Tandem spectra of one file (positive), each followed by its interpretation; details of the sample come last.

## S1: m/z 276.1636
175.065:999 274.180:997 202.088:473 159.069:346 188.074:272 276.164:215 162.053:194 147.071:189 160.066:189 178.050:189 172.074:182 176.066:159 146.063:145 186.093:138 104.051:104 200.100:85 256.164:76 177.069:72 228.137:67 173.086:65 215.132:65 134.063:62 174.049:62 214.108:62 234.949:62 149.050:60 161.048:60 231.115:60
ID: Likely calcium adduct ion: CaC15H26NO+. This scan alone may not settle the call. It comes off at 4.0 min.

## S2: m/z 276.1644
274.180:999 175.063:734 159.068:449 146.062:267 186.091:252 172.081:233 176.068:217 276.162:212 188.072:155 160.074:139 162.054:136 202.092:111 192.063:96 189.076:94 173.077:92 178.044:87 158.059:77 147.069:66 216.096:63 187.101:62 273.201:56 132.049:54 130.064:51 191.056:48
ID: Likely calcium adduct ion: CaC15H26NO+. It comes off at 4.1 min.

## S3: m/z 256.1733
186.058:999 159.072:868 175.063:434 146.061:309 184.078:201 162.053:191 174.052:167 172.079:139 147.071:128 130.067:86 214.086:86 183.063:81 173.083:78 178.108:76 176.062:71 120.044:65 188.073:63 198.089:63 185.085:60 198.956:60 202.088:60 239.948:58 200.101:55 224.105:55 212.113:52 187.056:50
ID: Ion formula probably C17H22NO+. This scan alone may not settle the call. Much of the strong signal is not assigned to this ion. It comes off at 4.1 min.

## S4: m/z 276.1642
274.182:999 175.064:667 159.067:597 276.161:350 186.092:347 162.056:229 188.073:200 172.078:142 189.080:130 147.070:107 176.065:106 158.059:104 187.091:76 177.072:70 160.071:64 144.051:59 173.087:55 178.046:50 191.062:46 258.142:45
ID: Likely calcium adduct ion: CaC15H26NO+. This scan alone may not settle the call. It comes off at 4.1 min.

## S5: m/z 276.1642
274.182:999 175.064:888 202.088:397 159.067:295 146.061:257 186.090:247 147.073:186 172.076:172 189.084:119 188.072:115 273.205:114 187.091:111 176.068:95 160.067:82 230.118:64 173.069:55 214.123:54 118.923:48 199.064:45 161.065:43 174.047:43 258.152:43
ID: Likely calcium adduct ion: CaC15H26NO+. This scan alone may not settle the call. It comes off at 4.2 min.

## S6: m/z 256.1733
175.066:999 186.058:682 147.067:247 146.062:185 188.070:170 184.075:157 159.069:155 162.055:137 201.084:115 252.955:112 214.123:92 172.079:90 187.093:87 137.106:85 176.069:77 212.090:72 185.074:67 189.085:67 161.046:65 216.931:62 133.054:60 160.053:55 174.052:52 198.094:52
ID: Ion formula probably C17H22NO+. Much of the strong signal is not assigned to this ion. It comes off at 4.2 min.

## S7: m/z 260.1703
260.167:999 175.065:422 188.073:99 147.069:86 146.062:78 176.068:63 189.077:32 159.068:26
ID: Likely calcium adduct ion: CaC15H26N+. This scan alone may not settle the call. It comes off at 4.2 min.

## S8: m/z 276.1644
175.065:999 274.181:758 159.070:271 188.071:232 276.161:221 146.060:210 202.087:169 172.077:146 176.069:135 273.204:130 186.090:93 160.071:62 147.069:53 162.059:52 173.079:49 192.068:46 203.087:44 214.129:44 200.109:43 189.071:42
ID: Likely calcium adduct ion: CaC15H26NO+. This scan alone may not settle the call. It comes off at 4.2 min.

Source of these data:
Sample origin: Pseudomonas aeruginosa
Acquired on: microTOF LC
Preparation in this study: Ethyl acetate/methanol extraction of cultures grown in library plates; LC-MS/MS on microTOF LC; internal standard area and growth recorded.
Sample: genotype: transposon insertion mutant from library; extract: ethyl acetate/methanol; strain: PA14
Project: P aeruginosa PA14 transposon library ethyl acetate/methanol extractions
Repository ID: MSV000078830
